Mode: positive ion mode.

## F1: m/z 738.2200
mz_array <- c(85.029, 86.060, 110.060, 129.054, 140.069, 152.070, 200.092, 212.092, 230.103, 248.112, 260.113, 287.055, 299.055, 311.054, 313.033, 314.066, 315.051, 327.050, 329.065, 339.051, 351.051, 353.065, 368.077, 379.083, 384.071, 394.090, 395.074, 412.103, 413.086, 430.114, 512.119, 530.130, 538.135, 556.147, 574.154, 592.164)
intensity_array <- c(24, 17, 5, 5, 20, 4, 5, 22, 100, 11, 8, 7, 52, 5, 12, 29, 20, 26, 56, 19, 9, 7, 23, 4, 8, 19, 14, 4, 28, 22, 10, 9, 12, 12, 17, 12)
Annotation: C33H40NO18+; most likely C33H39NO18 as [M+H]+. No structure assigned. RT 146 s.
Peak formulas, by exact mass: 592.164: C27H30NO14+ (C6H10O4 lost); 556.147: C27H26NO12+ (C6H14O6 lost); 530.130: C25H24NO12+; 512.119: C25H22NO11+; 430.114: C21H20NO9+; 413.086: C21H17O9+; 412.103: C21H18NO8+; 384.071: C19H14NO8+; 379.083: C21H15O7+; 368.077: C19H14NO7+; 353.065: C19H13O7+; 351.051: C19H11O7+; 339.051: C18H11O7+; 329.065: C17H13O7+; 327.050: C17H11O7+; 315.051: C16H11O7+; 314.066: C16H12NO6+; 313.033: C16H9O7+; 311.054: C17H11O6+; 299.055: C16H11O6+; 287.055: C15H11O6+; 260.113: C11H18NO6+; 248.112: C10H18NO6+; 230.103: C10H16NO5+; 212.092: C10H14NO4+; 200.092: C9H14NO4+; 152.070: C8H10NO2+; 129.054: C6H9O3+; 110.060: C6H8NO+; 86.060: C4H8NO+; 85.029: C4H5O2+

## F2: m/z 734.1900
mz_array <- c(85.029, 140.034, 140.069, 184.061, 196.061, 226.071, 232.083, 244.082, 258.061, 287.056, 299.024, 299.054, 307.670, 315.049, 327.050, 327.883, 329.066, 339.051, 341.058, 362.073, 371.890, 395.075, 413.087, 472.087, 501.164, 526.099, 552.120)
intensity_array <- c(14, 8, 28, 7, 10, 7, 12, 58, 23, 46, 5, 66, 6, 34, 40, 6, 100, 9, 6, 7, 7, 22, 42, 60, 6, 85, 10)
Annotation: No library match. Ranked ion formulas (unconfirmed): C37H36NO13S+ (93% of fragment height); C33H36NO18+ (93% of fragment height). Low-mass fragments fit 140.034 C6H6NO3+, 85.029 C4H5O2+. RT 169 s.

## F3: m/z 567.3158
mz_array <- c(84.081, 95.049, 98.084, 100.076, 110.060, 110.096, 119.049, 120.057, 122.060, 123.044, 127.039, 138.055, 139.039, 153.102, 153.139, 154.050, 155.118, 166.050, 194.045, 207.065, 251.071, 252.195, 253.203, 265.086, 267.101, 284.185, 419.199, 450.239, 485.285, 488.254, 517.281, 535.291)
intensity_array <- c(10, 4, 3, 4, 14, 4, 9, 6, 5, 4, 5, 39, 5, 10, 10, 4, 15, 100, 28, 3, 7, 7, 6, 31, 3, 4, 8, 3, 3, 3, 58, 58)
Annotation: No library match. Formula: undetermined. Losses from the precursor: CH4O to 535.291. Low-mass fragments fit 155.118 C8H15N2O+, 153.139 C9H17N2+, 153.102 C8H13N2O+, 138.055 C7H8NO2+, 110.060 C6H8NO+, 84.081 C5H10N+. RT 162 s.

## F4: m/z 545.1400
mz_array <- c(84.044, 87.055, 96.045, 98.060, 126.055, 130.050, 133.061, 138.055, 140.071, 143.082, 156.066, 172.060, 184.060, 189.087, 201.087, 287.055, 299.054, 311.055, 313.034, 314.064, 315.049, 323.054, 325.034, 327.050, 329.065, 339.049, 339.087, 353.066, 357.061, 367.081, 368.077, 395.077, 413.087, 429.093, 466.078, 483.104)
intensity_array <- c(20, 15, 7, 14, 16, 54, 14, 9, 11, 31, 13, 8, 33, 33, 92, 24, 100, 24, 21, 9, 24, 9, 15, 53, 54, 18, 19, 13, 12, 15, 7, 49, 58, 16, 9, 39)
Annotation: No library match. Ranked ion formulas (unconfirmed): C25H25N2O12+ (100% of fragment height). Low-mass fragments fit 156.066 C7H10NO3+, 143.082 C6H11N2O2+, 140.071 C7H10NO2+, 130.050 C5H8NO3+, 98.060 C5H8NO+, 96.045 C5H6NO+, 87.055 C3H7N2O+, 84.044 C4H6NO+. RT 151 s.

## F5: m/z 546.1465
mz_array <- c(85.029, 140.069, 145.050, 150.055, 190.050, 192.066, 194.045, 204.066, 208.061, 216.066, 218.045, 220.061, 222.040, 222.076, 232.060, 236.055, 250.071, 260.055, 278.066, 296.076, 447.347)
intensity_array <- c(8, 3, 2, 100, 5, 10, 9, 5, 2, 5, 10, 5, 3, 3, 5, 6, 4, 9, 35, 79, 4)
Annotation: C22H28NO15+; most likely C22H27NO15 as [M+H]+. No structure assigned. RT 155 s.
Peak formulas, by exact mass: 296.076: C13H14NO7+; 278.066: C13H12NO6+; 260.055: C13H10NO5+; 236.055: C11H10NO5+; 232.060: C12H10NO4+; 220.061: C11H10NO4+; 218.045: C11H8NO4+; 216.066: C12H10NO3+; 204.066: C11H10NO3+; 194.045: C9H8NO4+; 192.066: C10H10NO3+; 190.050: C10H8NO3+; 150.055: C8H8NO2+; 85.029: C4H5O2+

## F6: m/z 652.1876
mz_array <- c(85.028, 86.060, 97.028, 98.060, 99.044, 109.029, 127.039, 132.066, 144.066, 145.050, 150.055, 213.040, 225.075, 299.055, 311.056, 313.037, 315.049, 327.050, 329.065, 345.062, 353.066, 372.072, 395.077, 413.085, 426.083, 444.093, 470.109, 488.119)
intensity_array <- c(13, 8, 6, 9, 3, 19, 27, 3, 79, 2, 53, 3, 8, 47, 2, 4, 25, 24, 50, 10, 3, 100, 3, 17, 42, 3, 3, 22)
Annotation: Ion formula probably C29H34NO16+. This ion alone may not settle the call. RT 142 s.
Peak formulas, by exact mass: 488.119: C23H22NO11+ (C6H12O5 lost); 426.083: C21H16NO9+; 413.085: C21H17O9+; 372.072: C18H14NO8+; 345.062: C17H13O8+; 329.065: C17H13O7+; 327.050: C17H11O7+; 315.049: C16H11O7+; 299.055: C16H11O6+; 225.075: C11H13O5+; 150.055: C8H8NO2+; 144.066: C6H10NO3+; 127.039: C6H7O3+; 109.029: C6H5O2+; 98.060: C5H8NO+; 97.028: C5H5O2+; 86.060: C4H8NO+; 85.028: C4H5O2+

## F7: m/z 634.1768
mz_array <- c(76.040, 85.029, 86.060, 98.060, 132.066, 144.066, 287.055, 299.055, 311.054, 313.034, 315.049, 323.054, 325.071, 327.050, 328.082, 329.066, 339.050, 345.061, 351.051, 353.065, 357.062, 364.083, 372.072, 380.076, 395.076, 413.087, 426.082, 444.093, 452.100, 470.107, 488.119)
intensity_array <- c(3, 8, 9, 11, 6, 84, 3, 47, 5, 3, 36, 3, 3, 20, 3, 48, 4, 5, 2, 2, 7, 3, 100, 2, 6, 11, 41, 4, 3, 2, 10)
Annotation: C29H32NO15+; most likely C29H31NO15 as [M+H]+. No structure assigned. RT 143 s.
Peak formulas, by exact mass: 488.119: C23H22NO11+ (C6H10O4 lost); 426.082: C21H16NO9+; 413.087: C21H17O9+; 395.076: C21H15O8+; 372.072: C18H14NO8+; 357.062: C18H13O8+; 345.061: C17H13O8+; 339.050: C18H11O7+; 329.066: C17H13O7+; 327.050: C17H11O7+; 315.049: C16H11O7+; 311.054: C17H11O6+; 299.055: C16H11O6+; 144.066: C6H10NO3+; 132.066: C5H10NO3+; 98.060: C5H8NO+; 86.060: C4H8NO+; 85.029: C4H5O2+

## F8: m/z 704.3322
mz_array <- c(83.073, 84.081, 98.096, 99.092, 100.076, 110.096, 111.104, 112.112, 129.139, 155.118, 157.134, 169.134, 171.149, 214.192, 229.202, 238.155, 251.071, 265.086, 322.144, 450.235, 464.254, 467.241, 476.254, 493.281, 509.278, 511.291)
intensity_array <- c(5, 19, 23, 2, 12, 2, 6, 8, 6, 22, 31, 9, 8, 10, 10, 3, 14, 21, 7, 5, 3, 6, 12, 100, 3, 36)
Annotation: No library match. Formula: undetermined. Low-mass fragments fit 171.149 C9H19N2O+, 169.134 C9H17N2O+, 157.134 C8H17N2O+, 155.118 C8H15N2O+, 129.139 C7H17N2+, 112.112 C7H14N+, 100.076 C5H10NO+, 98.096 C6H12N+, 84.081 C5H10N+. RT 158 s.

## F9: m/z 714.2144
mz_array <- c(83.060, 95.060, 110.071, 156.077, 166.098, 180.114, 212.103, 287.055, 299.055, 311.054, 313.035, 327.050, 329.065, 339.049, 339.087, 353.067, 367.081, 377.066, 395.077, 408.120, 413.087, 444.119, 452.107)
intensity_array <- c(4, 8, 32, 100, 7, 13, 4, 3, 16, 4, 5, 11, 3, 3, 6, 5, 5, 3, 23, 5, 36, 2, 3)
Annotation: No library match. Ranked ion formulas (unconfirmed): C33H36N3O15+ (100% of fragment height). Low-mass fragments fit 110.071 C5H8N3+, 95.060 C5H7N2+. RT 149 s.

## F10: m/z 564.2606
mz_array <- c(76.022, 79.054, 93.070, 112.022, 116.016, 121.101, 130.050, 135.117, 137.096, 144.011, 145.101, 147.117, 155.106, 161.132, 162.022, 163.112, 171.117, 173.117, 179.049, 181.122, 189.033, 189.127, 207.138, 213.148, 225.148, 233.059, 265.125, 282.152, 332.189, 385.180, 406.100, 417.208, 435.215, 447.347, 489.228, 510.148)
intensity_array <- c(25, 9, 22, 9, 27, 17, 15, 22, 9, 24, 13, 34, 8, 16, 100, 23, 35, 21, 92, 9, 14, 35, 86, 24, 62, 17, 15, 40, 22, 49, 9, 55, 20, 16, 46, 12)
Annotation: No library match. Formula: undetermined. Losses from the precursor: C2H5NO2 to 489.228. Low-mass fragments fit 171.117 C13H15+, 161.132 C12H17+, 147.117 C11H15+, 145.101 C11H13+, 135.117 C10H15+, 130.050 C5H8NO3+, 121.101 C9H13+, 93.070 C7H9+, 79.054 C6H7+. RT 169 s.

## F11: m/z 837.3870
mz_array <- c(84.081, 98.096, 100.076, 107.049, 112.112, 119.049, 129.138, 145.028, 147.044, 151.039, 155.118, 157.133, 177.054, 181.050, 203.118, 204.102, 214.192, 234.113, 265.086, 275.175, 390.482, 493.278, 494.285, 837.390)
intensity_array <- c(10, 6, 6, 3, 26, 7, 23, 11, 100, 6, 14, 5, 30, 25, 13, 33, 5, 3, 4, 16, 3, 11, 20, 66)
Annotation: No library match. Formula: undetermined. Low-mass fragments fit 155.118 C8H15N2O+, 129.138 C7H17N2+, 112.112 C7H14N+, 98.096 C6H12N+, 84.081 C5H10N+. RT 142 s.

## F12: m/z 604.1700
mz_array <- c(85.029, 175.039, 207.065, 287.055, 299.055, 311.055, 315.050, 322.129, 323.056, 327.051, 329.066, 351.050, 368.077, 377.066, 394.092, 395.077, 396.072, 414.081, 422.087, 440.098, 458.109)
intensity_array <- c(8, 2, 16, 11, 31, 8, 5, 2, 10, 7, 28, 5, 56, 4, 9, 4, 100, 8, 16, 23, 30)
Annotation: C28H30NO14+; most likely C28H29NO14 as [M+H]+. No structure assigned. Likely class: Flavonoids. RT 168 s.
Peak formulas, by exact mass: 458.109: C22H20NO10+ (C6H10O4 lost); 440.098: C22H18NO9+ (C6H12O5 lost); 422.087: C22H16NO8+ (C6H14O6 lost); 414.081: C20H16NO9+ (C8H14O5 lost); 396.072: C20H14NO8+; 395.077: C21H15O8+; 394.092: C21H16NO7+; 368.077: C19H14NO7+; 351.050: C19H11O7+; 329.066: C17H13O7+; 327.051: C17H11O7+; 323.056: C18H11O6+; 315.050: C16H11O7+; 311.055: C17H11O6+; 299.055: C16H11O6+; 287.055: C15H11O6+; 207.065: C11H11O4+; 85.029: C4H5O2+

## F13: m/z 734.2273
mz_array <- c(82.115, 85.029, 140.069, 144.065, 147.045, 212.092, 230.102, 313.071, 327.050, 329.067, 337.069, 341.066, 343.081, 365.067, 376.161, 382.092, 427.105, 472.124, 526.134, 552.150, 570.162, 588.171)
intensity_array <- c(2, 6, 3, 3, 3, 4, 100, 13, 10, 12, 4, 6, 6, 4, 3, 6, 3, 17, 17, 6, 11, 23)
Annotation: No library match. Ranked ion formulas (unconfirmed): C32H41NNaO17+ (100% of fragment height); C34H40NO17+ (97% of fragment height). Losses from the precursor: C6H10O4 to 588.171. Low-mass fragments fit 85.029 C4H5O2+. RT 155 s.

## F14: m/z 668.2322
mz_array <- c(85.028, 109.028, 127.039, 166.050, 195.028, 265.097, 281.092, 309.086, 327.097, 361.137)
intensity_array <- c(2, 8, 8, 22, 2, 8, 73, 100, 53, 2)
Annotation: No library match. Ranked ion formulas (unconfirmed): C29H38N3O15+ (96% of fragment height). Low-mass fragments fit 127.039 C6H7O3+. RT 139 s.

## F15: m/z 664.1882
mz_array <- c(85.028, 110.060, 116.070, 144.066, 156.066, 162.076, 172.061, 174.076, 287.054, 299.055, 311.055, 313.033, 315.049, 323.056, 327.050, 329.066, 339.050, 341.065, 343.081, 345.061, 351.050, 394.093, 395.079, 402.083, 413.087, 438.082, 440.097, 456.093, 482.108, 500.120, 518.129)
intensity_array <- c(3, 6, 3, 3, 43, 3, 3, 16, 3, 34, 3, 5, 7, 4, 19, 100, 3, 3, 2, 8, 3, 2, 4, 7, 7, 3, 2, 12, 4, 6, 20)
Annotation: C30H34NO16+; most likely C30H33NO16 as [M+H]+. No structure assigned. RT 141 s.
Peak formulas, by exact mass: 518.129: C24H24NO12+ (C6H10O4 lost); 500.120: C24H22NO11+ (C6H12O5 lost); 456.093: C22H18NO10+; 413.087: C21H17O9+; 402.083: C19H16NO9+; 345.061: C17H13O8+; 329.066: C17H13O7+; 327.050: C17H11O7+; 315.049: C16H11O7+; 313.033: C16H9O7+; 299.055: C16H11O6+; 174.076: C7H12NO4+; 156.066: C7H10NO3+; 110.060: C6H8NO+

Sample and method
Sample origin: Zea mays
Instrument: Q-Exactive
Study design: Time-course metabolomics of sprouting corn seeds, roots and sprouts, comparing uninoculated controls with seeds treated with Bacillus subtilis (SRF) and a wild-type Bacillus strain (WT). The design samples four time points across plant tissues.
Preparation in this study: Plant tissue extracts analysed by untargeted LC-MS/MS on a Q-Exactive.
Material: sprout
Time: time point T4
Treatment: uninoculated control
Dataset: Corn Time Laps II
Tags: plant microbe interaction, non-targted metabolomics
